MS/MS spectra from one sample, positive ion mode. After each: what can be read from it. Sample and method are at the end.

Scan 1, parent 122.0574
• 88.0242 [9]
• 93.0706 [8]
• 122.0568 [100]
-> Ion formula probably C5H9NNaO+. Another ion of the same compound would help confirm this. Retention 0.7 min.

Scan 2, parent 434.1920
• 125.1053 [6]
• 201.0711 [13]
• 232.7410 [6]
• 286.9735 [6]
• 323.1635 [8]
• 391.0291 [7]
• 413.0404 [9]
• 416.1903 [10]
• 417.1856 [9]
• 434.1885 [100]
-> Ion formula probably C25H28N3O2S+. A better scan would help confirm this. Retention 0.8 min.

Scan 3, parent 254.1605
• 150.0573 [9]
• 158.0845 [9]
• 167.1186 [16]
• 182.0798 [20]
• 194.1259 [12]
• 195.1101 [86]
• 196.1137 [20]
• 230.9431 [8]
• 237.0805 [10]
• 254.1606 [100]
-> Ion formula probably C11H20N5O2+. A better scan would help confirm this. Retention 0.8 min.
Structure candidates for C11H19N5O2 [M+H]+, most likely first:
  0.29 Verpacamide A, NC(N)=NCCCC1NC(=O)C2CCCN2C1=O
  0.71 other
Fragment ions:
  254.1606 = C11H20N5O2+ (precursor)
  195.1101 = C8H13N5O+•
  182.0798 = C7H10N4O2+•
  167.1186 = C9H15N2O+ (C2H5N3O lost)
  158.0845 = C10H10N2+•

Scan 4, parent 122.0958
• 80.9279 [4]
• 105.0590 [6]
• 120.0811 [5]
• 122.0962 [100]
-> Ion formula probably C8H12N+. A better scan would help confirm this. Retention 0.9 min.

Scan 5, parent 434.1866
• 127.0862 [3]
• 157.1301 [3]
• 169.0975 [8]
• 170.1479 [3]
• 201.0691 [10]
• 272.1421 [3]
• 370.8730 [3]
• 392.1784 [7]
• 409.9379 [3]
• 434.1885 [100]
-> [M+Na]+ of C23H29N3O2S; a weak lead is Acetophenazine, CC(=O)c1ccc2c(c1)N(CCCN1CCN(CCO)CC1)c1ccccc1S2 or something close to it. A better scan would help confirm this. Retention 0.9 min.
Structure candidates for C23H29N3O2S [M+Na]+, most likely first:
  0.36 Acetophenazine, CC(=O)c1ccc2c(c1)N(CCCN1CCN(CCO)CC1)c1ccccc1S2
  0.64 other
Fragment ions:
  434.1885 = C23H29N3NaO2S+ (precursor)
  127.0862 = C6H11N2O+

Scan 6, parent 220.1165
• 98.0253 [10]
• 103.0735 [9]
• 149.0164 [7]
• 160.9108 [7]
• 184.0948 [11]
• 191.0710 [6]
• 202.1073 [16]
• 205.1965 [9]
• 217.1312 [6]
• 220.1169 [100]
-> The ion is C9H18NO5+. A better scan would help confirm this. Retention 1.0 min.

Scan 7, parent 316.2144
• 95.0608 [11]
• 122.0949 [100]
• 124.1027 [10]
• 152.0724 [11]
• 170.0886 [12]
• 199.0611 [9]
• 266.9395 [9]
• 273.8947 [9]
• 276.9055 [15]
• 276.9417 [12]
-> Low-mass fragments fit 95.0608 C5H7N2+. Formula: undetermined. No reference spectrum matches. Retention 1.3 min.

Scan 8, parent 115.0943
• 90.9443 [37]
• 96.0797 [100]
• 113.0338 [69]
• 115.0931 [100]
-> Ion formula probably C6H12NO+. The selected precursor is its M+1 isotope peak. Retention 1.7 min.

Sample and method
Species: Homo sapiens
Mass spectrometer: maXis
Study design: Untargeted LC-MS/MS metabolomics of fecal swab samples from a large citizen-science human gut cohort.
Material: feces
Clinical group: unhealthy (not otherwise specified)
Extract: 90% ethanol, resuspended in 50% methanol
Data set: AmericanGut3K dataset
MassIVE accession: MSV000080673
